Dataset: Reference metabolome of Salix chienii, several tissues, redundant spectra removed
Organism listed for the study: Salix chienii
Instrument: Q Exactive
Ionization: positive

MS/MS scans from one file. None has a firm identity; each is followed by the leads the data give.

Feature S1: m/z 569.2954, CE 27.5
569.2935 100.0 = C29H45O11+ (precursor)
471.2195 4.9
105.0338 4.2 = C7H5O+
93.0707 4.0 = C7H9+
457.2052 3.3
147.0443 2.9 = C9H7O2+
121.1011 2.8 = C9H13+
81.0705 2.6 = C6H9+
107.0860 2.5 = C8H11+
67.0549 2.1 = C5H7+
107.0498 2.1 = C7H7O+
79.0549 2.0 = C6H7+
407.2414 1.9
487.2145 1.9
91.0548 1.8 = C7H7+
119.0858 1.7 = C9H11+
95.0860 1.5 = C7H11+
105.0703 1.4 = C8H9+
135.1168 1.4 = C10H15+
69.0707 1.3 = C5H9+
109.1014 1.2 = C8H13+
133.1015 1.2 = C10H13+
-> Tentative composition C29H45O11+.

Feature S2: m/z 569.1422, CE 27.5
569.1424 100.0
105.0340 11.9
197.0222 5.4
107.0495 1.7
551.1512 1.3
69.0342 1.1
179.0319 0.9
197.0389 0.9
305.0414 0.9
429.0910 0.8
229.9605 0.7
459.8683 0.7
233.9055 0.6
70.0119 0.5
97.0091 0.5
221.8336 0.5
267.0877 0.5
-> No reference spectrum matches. No formula scored well. By mass alone: 107.0495 C7H7O+, 69.0342 C4H5O+.

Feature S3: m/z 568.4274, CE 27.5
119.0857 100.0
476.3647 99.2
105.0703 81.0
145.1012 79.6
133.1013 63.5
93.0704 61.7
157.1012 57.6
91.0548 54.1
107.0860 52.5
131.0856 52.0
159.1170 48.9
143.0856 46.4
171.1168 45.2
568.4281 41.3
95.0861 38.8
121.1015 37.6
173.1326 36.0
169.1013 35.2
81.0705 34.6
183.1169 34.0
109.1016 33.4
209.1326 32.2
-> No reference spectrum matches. Ranked ion formulas (unconfirmed): C36H59NO2P+ (100% of fragment height). By mass alone: 173.1326 C13H17+, 171.1168 C13H15+, 169.1013 C13H13+, 159.1170 C12H15+, 157.1012 C12H13+, 145.1012 C11H13+, 143.0856 C11H11+, 133.1013 C10H13+, 131.0856 C10H11+, 121.1015 C9H13+, 119.0857 C9H11+, 109.1016 C8H13+, 107.0860 C8H11+, 105.0703 C8H9+, 95.0861 C7H11+, 93.0704 C7H9+, 91.0548 C7H7+, 81.0705 C6H9+.

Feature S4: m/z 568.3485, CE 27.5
505.3161 100.0 = C29H45O7+
568.3502 77.4 = C30H50NO9+ (precursor)
441.3006 43.0 = C28H41O4+
533.3118 42.9 = C30H45O8+
487.3052 26.2 = C29H43O6+
95.0861 25.3 = C7H11+
133.1015 24.3 = C10H13+
121.1014 21.9 = C9H13+
81.0706 21.8 = C6H9+
107.0859 18.8 = C8H11+
109.1017 17.7 = C8H13+
135.1173 16.3 = C10H15+
195.1013 15.9 = C11H15O3+
261.2214 15.9 = C18H29O+
139.1116 15.4 = C9H15O+
93.0704 15.2 = C7H9+
67.0550 14.5 = C5H7+
123.1170 14.4 = C9H15+
119.0858 14.1 = C9H11+
247.2063 13.3 = C17H27O+
395.2928 13.1
469.2933 12.8
-> Tentative composition C30H50NO9+.

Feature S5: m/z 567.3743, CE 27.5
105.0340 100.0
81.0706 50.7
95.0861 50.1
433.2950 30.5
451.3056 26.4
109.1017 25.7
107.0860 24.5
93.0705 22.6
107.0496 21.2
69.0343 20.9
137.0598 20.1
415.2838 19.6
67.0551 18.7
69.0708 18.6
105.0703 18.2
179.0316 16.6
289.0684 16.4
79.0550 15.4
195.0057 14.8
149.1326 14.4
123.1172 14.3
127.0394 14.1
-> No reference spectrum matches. No formula scored well. By mass alone: 149.1326 C11H17+, 127.0394 C6H7O3+, 123.1172 C9H15+, 109.1017 C8H13+, 107.0860 C8H11+, 107.0496 C7H7O+, 105.0703 C8H9+, 95.0861 C7H11+, 93.0705 C7H9+, 81.0706 C6H9+, 79.0550 C6H7+, 69.0708 C5H9+, 69.0343 C4H5O+.

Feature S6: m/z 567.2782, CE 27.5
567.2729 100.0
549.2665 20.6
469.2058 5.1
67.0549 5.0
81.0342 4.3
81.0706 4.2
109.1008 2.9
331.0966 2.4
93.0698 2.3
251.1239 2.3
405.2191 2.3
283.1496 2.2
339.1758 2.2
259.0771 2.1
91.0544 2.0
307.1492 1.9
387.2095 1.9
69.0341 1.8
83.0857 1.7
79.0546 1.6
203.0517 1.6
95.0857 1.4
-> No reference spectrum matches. No formula scored well. By mass alone: 109.1008 C8H13+, 95.0857 C7H11+, 93.0698 C7H9+, 91.0544 C7H7+, 83.0857 C6H11+, 81.0706 C6H9+, 81.0342 C5H5O+, 79.0546 C6H7+, 69.0341 C4H5O+, 67.0549 C5H7+.

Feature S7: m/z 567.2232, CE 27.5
167.0706 100.0 = C9H11O3+
339.1231 58.2 = C20H19O5+
153.0548 38.8 = C8H9O3+
351.1227 26.6 = C21H19O5+
187.0756 25.0 = C12H11O2+
341.1389 24.2 = C20H21O5+
175.0757 23.5 = C11H11O2+
307.0961 16.8 = C19H15O4+
107.0497 15.1 = C7H7O+
161.0599 15.0 = C10H9O2+
137.0599 12.5 = C8H9O2+
105.0703 12.1 = C8H9+
147.0443 12.1 = C9H7O2+
91.0549 11.0 = C7H7+
321.1109 10.6
287.0549 10.3 = C15H11O6+
199.0756 10.2 = C13H11O2+
319.0956 10.2 = C20H15O4+
276.0785 10.1 = C18H12O3+•
309.1131 9.9 = C19H17O4+
79.0550 9.7 = C6H7+
191.0704 9.3 = C11H11O3+
-> Tentative composition C31H35O10+.

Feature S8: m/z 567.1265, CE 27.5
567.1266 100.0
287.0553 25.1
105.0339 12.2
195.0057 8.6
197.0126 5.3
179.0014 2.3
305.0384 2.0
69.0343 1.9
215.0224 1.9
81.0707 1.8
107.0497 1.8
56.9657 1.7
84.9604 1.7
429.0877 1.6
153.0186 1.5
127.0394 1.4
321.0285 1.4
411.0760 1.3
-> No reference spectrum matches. No formula scored well. By mass alone: 127.0394 C6H7O3+, 107.0497 C7H7O+, 81.0707 C6H9+, 69.0343 C4H5O+.

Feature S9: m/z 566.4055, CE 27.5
566.4053 100.0 = C32H56NO7+ (precursor)
485.3264 32.5 = C30H45O5+
441.3365 23.8 = C29H45O3+
439.3211 14.1 = C29H43O3+
257.2266 13.2 = C19H29+
95.0862 10.7 = C7H11+
129.0549 9.9 = C6H9O3+
133.1013 8.7 = C10H13+
109.1016 7.0 = C8H13+
81.0705 6.8 = C6H9+
121.1016 6.3 = C9H13+
93.0704 5.3 = C7H9+
357.2804 5.1 = C24H37O2+
107.0860 5.0 = C8H11+
123.1173 5.0 = C9H15+
135.1172 4.4 = C10H15+
69.0707 4.2 = C5H9+
105.0706 4.0 = C8H9+
119.0861 4.0 = C9H11+
421.3123 4.0 = C29H41O2+
159.1169 3.9 = C12H15+
173.1327 3.9 = C13H17+
-> Tentative composition C32H56NO7+.

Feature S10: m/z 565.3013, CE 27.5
147.0442 100.0 = C9H7O2+
81.0706 29.0 = C6H9+
135.1169 21.3 = C10H15+
119.0495 20.0 = C8H7O+
221.1901 14.6 = C15H25O+
107.0860 14.5 = C8H11+
91.0549 13.7 = C7H7+
93.0705 13.1 = C7H9+
203.1796 12.7 = C15H23+
119.0860 11.2 = C9H11+
133.1016 11.1 = C10H13+
109.1015 10.0 = C8H13+
79.0550 9.6 = C6H7+
105.0704 9.2 = C8H9+
67.0550 8.2 = C5H7+
95.0861 7.3 = C7H11+
69.0708 7.1 = C5H9+
147.1169 6.8 = C11H15+
71.0501 5.4 = C4H7O+
143.1068 5.2 = C8H15O2+
309.0971 5.1 = C15H17O7+
105.0339 4.8 = C7H5O+
-> C30H45O10+; most likely C30H44O10 as [M+H]+. No structure assigned.

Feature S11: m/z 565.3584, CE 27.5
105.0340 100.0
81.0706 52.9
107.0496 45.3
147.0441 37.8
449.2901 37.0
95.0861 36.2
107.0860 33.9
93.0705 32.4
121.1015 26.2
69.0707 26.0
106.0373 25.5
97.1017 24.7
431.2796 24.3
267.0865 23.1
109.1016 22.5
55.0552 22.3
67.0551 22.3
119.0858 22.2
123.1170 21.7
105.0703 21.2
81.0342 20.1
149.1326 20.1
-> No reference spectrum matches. Ranked ion formulas (unconfirmed): C28H53O11+ (91% of fragment height). If right, neutral C28H52O11, [M+H]+. Under C28H53O11+: fragment formulas: 449.2901 C26H41O6+, 431.2796 C26H39O5+, 267.0865 C13H15O6+, 149.1326 C11H17+, 147.0441 C9H7O2+, 123.1170 C9H15+, 121.1015 C9H13+, 119.0858 C9H11+, 109.1016 C8H13+, 107.0860 C8H11+, 107.0496 C7H7O+, 105.0703 C8H9+, 105.0340 C7H5O+, 97.1017 C7H13+, 95.0861 C7H11+, 93.0705 C7H9+, 81.0706 C6H9+, 81.0342 C5H5O+, 69.0707 C5H9+, 67.0551 C5H7+, 55.0552 C4H7+.

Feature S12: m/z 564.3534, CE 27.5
469.2946 100.0 = C29H41O5+
529.3160 97.9 = C31H45O7+
546.3400 65.5
423.2889 56.0 = C28H39O3+
425.3047 45.1 = C28H41O3+
497.2898 38.7 = C30H41O6+
95.0860 36.1 = C7H11+
121.1014 30.4 = C9H13+
329.2106 28.2 = C21H29O3+
453.2997 27.8 = C29H41O4+
109.1016 26.1 = C8H13+
81.0704 24.5 = C6H9+
133.1013 24.0 = C10H13+
93.0704 22.8 = C7H9+
173.1329 18.1 = C13H17+
257.2260 18.0 = C19H29+
69.0708 17.7 = C5H9+
67.0551 17.0 = C5H7+
105.0705 16.8 = C8H9+
107.0859 16.5 = C8H11+
121.0648 16.4 = C8H9O+
135.1172 16.0 = C10H15+
-> C31H50NO8+; most likely C31H46O8 as [M+NH4]+. No structure assigned.

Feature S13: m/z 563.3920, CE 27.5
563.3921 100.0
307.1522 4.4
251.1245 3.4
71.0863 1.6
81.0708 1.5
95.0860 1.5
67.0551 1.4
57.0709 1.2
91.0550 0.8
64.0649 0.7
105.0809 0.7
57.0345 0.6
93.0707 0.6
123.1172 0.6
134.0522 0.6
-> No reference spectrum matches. No formula scored well. By mass alone: 123.1172 C9H15+, 95.0860 C7H11+, 93.0707 C7H9+, 91.0550 C7H7+, 81.0708 C6H9+, 71.0863 C5H11+, 67.0551 C5H7+.

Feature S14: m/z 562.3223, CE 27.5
365.2324 100.0 = C21H33O5+
291.1956 90.6 = C18H27O3+
69.0707 21.5 = C5H9+
81.0706 19.5 = C6H9+
79.0548 19.0 = C6H7+
223.1326 16.4 = C13H19O3+
91.0547 15.5 = C7H7+
67.0551 14.4 = C5H7+
93.0705 13.8 = C7H9+
81.0341 13.4 = C5H5O+
55.0551 12.9 = C4H7+
97.1019 12.7 = C7H13+
119.0860 12.6 = C9H11+
105.0706 11.6 = C8H9+
107.0857 11.4 = C8H11+
267.1591 10.9 = C15H23O4+
125.0964 10.2 = C8H13O+
83.0862 10.0 = C6H11+
285.1695 10.0 = C15H25O5+
273.1852 9.9 = C18H25O2+
95.0861 9.2 = C7H11+
95.0497 8.8 = C6H7O+
-> C27H48NO11+; most likely C27H44O11 as [M+NH4]+. No structure assigned.

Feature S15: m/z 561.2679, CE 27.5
561.2664 100.0 = C28H42NaO10+ (precursor)
323.0737 16.5 = C13H16NaO8+
399.1071 3.7
105.0339 3.6 = C7H5O+
147.0441 3.2 = C9H7O2+
91.0549 1.9 = C7H7+
107.0496 1.7 = C7H7O+
163.0394 1.6 = C9H7O3+
81.0706 1.5 = C6H9+
105.0703 1.3 = C8H9+
79.0549 1.2 = C6H7+
93.0705 1.2 = C7H9+
302.0422 1.1
97.0289 1.0 = C5H5O2+
107.0861 1.0 = C8H11+
67.0550 0.8 = C5H7+
69.0342 0.8 = C4H5O+
85.0290 0.8 = C4H5O2+
121.1015 0.8 = C9H13+
133.1013 0.8 = C10H13+
81.0343 0.7 = C5H5O+
95.0497 0.7 = C6H7O+
-> Tentative composition C28H42NaO10+.

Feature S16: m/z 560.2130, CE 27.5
91.0548 100.0 = C7H7+
107.0496 49.5 = C7H7O+
281.1021 35.0 = C14H17O6+
127.0392 19.9 = C6H7O3+
69.0343 19.8 = C4H5O+
85.0291 7.9 = C4H5O2+
145.0497 7.8 = C6H9O4+
245.0809 6.6 = C14H13O4+
97.0290 4.9 = C5H5O2+
109.0287 4.9 = C6H5O2+
-> Tentative composition C28H34NO11+.

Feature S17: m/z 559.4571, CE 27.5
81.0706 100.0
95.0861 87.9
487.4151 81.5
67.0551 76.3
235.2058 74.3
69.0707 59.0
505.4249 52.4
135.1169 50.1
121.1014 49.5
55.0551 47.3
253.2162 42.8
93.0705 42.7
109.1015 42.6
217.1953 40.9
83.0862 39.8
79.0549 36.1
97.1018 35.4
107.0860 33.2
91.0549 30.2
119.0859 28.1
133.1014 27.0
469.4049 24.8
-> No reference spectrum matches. Ranked ion formulas (unconfirmed): C32H63O7+ (95% of fragment height). If right, neutral C32H62O7, [M+H]+. Under C32H63O7+: main product ions: 505.4249 C32H57O4+, 487.4151 C32H55O3+, 469.4049 C32H53O2+, 253.2162 C16H29O2+, 235.2058 C16H27O+, 217.1953 C16H25+, 135.1169 C10H15+, 133.1014 C10H13+, 121.1014 C9H13+, 119.0859 C9H11+, 109.1015 C8H13+, 107.0860 C8H11+, 97.1018 C7H13+, 95.0861 C7H11+, 93.0705 C7H9+, 91.0549 C7H7+, 83.0862 C6H11+, 81.0706 C6H9+, 79.0549 C6H7+, 69.0707 C5H9+, 67.0551 C5H7+, 55.0551 C4H7+. Losses from the precursor: 3 H2O to 505.4249.

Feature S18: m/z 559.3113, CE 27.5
127.0393 100.0 = C6H7O3+
177.0548 65.2 = C10H9O3+
153.0184 51.7 = C7H5O4+
145.0286 29.0 = C9H5O2+
379.2492 27.1 = C22H35O5+
81.0706 25.1 = C6H9+
69.0707 21.4 = C5H9+
95.0862 20.9 = C7H11+
67.0551 17.1 = C5H7+
55.0552 14.9 = C4H7+
93.0706 13.4 = C7H9+
83.0862 13.2 = C6H11+
235.2062 12.4 = C16H27O+
109.1016 12.1 = C8H13+
135.1170 11.7 = C10H15+
139.0391 11.2 = C7H7O3+
117.0339 10.9 = C8H5O+
253.2162 10.2 = C16H29O2+
107.0859 9.6 = C8H11+
121.1018 9.6 = C9H13+
97.1018 9.2 = C7H13+
151.0388 9.1 = C8H7O3+
-> Tentative composition C28H47O11+.

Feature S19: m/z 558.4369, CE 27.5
523.3995 100.0 = C31H55O6+
313.2738 66.6 = C19H37O3+
211.1331 50.4 = C12H19O3+
81.0342 38.3 = C5H5O+
285.1697 35.8 = C15H25O5+
193.1227 31.7 = C12H17O2+
57.0708 24.5 = C4H9+
81.0708 17.8 = C6H9+
91.0551 16.2 = C7H7+
95.0861 16.1 = C7H11+
67.0551 16.0 = C5H7+
83.0863 15.8 = C6H11+
95.0498 15.0 = C6H7O+
71.0863 14.0 = C5H11+
85.0292 13.0 = C4H5O2+
93.0707 11.5 = C7H9+
119.0856 10.2 = C9H11+
505.3875 9.8 = C31H53O5+
57.0343 9.5 = C3H5O+
69.0706 9.4 = C5H9+
79.0549 9.4 = C6H7+
55.0550 9.3 = C4H7+
-> Tentative composition C31H60NO7+.

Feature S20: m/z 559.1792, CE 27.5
559.1779 100.0 = C26H32NaO12+ (precursor)
71.0500 50.7 = C4H7O+
297.0944 27.3 = C12H18NaO7+
179.0318 8.0 = C7H8NaO4+
107.0496 7.5 = C7H7O+
81.0706 7.3 = C6H9+
383.1131 6.9 = C21H19O7+
131.0706 5.8 = C6H11O3+
97.0289 5.7 = C5H5O2+
515.1865 5.6
153.0524 5.3 = C6H10NaO3+
93.0705 4.4 = C7H9+
107.0859 4.4 = C8H11+
69.0343 4.2 = C4H5O+
113.0601 4.1 = C6H9O2+
177.0543 3.9 = C10H9O3+
137.0594 3.5 = C8H9O2+
95.0862 3.4 = C7H11+
91.0549 3.1 = C7H7+
67.0551 3.0 = C5H7+
79.0549 3.0 = C6H7+
127.0390 2.9 = C6H7O3+
-> Tentative composition C26H32NaO12+.

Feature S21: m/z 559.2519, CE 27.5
559.2515 100.0 = C28H40NaO10+ (precursor)
261.1830 10.0 = C15H26NaO2+
321.0581 8.6 = C13H14NaO8+
383.1130 7.8
323.0738 6.1 = C13H16NaO8+
105.0340 3.6 = C7H5O+
259.1670 1.9 = C15H24NaO2+
147.0445 1.6 = C9H7O2+
81.0706 1.3 = C6H9+
105.0704 1.3 = C8H9+
107.0497 1.3 = C7H7O+
91.0548 1.2 = C7H7+
93.0704 1.1 = C7H9+
257.0450 1.1 = C14H9O5+
79.0548 1.0 = C6H7+
287.0551 1.0 = C15H11O6+
131.0496 0.9 = C9H7O+
177.0551 0.9 = C10H9O3+
53.0394 0.8 = C4H5+
81.0343 0.8 = C5H5O+
95.0495 0.8 = C6H7O+
95.0861 0.8 = C7H11+
-> Tentative composition C28H40NaO10+.

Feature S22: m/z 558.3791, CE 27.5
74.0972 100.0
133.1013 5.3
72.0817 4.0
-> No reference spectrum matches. Ranked ion formulas (unconfirmed): C33H52NO6+ (93% of fragment height). Under C33H52NO6+: peaks explained: 133.1013 C10H13+, 74.0972 C4H12N+, 72.0817 C4H10N+.
